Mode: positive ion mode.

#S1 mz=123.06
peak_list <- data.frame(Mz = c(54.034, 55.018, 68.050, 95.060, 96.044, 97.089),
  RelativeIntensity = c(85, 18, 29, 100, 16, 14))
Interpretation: Unassigned. tR 7.4 min.

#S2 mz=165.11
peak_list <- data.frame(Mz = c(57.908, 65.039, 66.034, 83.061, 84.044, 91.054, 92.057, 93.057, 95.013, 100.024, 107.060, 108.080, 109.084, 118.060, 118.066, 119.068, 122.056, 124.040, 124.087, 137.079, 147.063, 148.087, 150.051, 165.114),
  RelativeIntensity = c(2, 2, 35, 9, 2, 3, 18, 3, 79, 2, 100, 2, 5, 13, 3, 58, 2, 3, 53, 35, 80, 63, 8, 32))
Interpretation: Small ions: 83.061 C4H7N2+. tR 7.4 min.

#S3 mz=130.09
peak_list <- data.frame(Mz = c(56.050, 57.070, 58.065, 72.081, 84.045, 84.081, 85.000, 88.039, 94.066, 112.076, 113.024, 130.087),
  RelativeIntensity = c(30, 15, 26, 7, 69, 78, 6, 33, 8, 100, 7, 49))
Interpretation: Unknown. tR 7.4 min.

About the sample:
Organism: Homo sapiens
Mass spectrometer: Q Exactive
Method: pHILIC, Q Exactive, positive mode MS/MS
Material: urine
Extract: chloroform/methanol/water (1:3:1)
Smoking: NonSmoker
Clinical group: resistant hypertension patients
Study: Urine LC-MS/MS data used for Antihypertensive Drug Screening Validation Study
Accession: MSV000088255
